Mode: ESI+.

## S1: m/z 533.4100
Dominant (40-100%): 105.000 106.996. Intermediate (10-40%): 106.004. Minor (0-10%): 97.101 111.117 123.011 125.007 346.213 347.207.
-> By mass alone: 111.117 C8H15+, 97.101 C7H13+. No confident formula. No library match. tR 16.5 min.

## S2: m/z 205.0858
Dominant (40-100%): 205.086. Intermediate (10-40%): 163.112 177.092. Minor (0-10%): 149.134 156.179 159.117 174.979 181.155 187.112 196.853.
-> Ion formula probably C12H13O3+. A better scan would help confirm this. tR 16.6 min.

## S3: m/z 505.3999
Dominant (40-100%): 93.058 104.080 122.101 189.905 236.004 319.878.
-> Ion formula probably C30H53N2O4+. A better scan would help confirm this. tR 17.4 min.

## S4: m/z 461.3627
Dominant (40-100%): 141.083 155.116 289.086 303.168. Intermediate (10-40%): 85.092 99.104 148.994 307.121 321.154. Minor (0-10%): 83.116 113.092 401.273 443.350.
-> Ion formula probably C29H49O4+. A better scan would help confirm this. Some main peaks are unassigned, so the spectrum may be mixed. tR 16.8 min.

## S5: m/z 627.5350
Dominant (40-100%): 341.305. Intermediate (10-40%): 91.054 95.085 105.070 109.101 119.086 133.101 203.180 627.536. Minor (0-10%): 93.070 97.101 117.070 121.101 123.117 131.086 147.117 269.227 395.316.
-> Ion formula probably C41H71O4+. tR 16.9 min.
Peak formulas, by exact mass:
  91.054: C7H7+
  93.070: C7H9+
  95.085: C7H11+
  97.101: C7H13+
  105.070: C8H9+
  109.101: C8H13+
  117.070: C9H9+
  119.086: C9H11+
  121.101: C9H13+
  123.117: C9H15+
  131.086: C10H11+
  133.101: C10H13+
  147.117: C11H15+
  203.180: C15H23+
  269.227: C20H29+
  341.305: C21H41O3+
  395.316: C24H43O4+
  627.536: C41H71O4+ precursor

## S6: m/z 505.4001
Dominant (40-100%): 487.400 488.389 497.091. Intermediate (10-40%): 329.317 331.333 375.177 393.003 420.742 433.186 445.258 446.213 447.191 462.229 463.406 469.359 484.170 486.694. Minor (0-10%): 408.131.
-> Ion formula probably C30H53N2O4+. A better scan would help confirm this. Some main peaks are unassigned, so the spectrum may be mixed. tR 17.2 min.

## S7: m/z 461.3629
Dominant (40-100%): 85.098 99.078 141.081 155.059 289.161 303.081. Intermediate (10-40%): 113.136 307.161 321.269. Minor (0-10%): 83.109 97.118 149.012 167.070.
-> The ion is C29H49O4+. A better scan would help confirm this. Some main peaks are unassigned, so the spectrum may be mixed. tR 16.3 min.

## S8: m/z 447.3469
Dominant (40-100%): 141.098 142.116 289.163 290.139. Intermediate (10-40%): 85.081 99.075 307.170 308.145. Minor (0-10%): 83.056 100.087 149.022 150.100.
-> Ion formula probably C28H47O4+. A better scan would help confirm this. Some main peaks are unassigned, so the spectrum may be mixed. tR 16.7 min.

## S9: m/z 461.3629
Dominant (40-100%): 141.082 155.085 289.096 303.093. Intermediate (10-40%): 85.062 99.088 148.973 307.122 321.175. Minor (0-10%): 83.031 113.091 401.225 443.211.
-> Ion formula probably C29H49O4+. A better scan would help confirm this. Some main peaks are unassigned, so the spectrum may be mixed. tR 17.1 min.

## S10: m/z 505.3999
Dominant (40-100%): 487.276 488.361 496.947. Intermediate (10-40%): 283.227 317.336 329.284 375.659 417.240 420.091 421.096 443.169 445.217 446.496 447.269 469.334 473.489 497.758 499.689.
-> Ion formula probably C30H53N2O4+. A better scan would help confirm this. Some main peaks are unassigned, so the spectrum may be mixed. tR 16.5 min.

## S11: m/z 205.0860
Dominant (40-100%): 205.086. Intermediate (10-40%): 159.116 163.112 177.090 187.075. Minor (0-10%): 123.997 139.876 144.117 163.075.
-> Ion formula probably C12H13O3+. tR 17.6 min.

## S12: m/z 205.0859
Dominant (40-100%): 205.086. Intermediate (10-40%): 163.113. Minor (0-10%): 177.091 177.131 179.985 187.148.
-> Ion formula probably C12H13O3+. A better scan would help confirm this. tR 16.0 min.

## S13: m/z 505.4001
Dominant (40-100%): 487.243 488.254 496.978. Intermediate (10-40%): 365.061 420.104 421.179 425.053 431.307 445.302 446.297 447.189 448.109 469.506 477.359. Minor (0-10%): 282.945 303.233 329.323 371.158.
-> Ion formula probably C30H53N2O4+. A better scan would help confirm this. Some main peaks are unassigned, so the spectrum may be mixed. tR 16.8 min.

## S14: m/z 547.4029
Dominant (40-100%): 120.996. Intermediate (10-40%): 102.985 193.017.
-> Ion formula probably C30H59O6S+. Estimated probability 0.88. tR 16.8 min.
Peak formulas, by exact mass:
  102.985: C3H3O2S+
  120.996: C3H5O3S+
  193.017: C6H9O5S+

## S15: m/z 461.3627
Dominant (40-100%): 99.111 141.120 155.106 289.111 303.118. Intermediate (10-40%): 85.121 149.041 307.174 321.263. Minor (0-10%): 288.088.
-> Ion formula probably C29H49O4+. A better scan would help confirm this. Some main peaks are unassigned, so the spectrum may be mixed. tR 16.6 min.

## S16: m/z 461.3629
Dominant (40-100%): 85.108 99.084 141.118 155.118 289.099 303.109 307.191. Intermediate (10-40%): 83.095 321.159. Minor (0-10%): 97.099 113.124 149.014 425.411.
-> The ion is C29H49O4+. A better scan would help confirm this. Some main peaks are unassigned, so the spectrum may be mixed. tR 16.1 min.

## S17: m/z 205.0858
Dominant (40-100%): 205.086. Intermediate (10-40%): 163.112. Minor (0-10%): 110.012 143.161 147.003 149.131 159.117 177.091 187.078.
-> Ion formula probably C12H13O3+. tR 16.8 min.

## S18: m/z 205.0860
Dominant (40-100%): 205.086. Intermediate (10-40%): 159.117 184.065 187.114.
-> Ion formula probably C12H13O3+. A better scan would help confirm this. tR 17.3 min.

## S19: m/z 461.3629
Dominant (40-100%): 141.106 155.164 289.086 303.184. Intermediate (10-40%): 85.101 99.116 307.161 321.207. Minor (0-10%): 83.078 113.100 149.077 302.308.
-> Ion formula probably C29H49O4+. A better scan would help confirm this. Some main peaks are unassigned, so the spectrum may be mixed. tR 16.5 min.

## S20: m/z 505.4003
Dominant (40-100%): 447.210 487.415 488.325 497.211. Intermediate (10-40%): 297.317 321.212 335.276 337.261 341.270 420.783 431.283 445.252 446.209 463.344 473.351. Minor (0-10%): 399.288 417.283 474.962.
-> Ion formula probably C30H53N2O4+. A better scan would help confirm this. Some main peaks are unassigned, so the spectrum may be mixed. tR 16.2 min.

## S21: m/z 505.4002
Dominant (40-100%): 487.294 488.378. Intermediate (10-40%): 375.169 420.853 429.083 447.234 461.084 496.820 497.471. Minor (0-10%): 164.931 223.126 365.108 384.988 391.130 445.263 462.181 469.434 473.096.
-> Ion formula probably C30H53N2O4+. A better scan would help confirm this. Some main peaks are unassigned, so the spectrum may be mixed. tR 16.1 min.

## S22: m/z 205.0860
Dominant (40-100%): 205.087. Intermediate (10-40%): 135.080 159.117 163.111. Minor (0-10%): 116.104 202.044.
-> Ion formula probably C12H13O3+. A better scan would help confirm this. tR 16.2 min.

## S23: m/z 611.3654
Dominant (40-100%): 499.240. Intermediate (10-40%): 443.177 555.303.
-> Ion formula probably C40H52O3P+. Likely class: Benzene and substituted derivatives. Estimated probability 0.66. tR 16.4 min.
Peak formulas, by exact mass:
  443.177: C28H28O3P+
  499.240: C32H36O3P+
  555.303: C36H44O3P+ (C4H8 lost)
Chance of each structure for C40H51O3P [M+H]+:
  CC(C)(C)c1ccc(OP(Oc2ccc(-c3ccccc3)cc2)Oc2ccc(C(C)(C)C)cc2C(C)(C)C)c(C(C)(C)C)c1 (in silico) 0.10
  none of these 0.90

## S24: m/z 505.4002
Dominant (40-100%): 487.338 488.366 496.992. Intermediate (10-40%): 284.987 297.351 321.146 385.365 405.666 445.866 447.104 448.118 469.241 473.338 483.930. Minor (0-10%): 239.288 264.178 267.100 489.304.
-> Ion formula probably C30H53N2O4+. A better scan would help confirm this. Some main peaks are unassigned, so the spectrum may be mixed. tR 15.9 min.

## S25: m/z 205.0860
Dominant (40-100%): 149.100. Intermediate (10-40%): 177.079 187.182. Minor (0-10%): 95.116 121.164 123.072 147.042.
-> Ion formula probably C12H13O3+. Some main peaks are unassigned, so the spectrum may be mixed. tR 16.2 min.

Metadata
MS platform: LTQ Velos ETD
Run type: pooled QC
Method: lipidomics LC-MS/MS positive mode
Project: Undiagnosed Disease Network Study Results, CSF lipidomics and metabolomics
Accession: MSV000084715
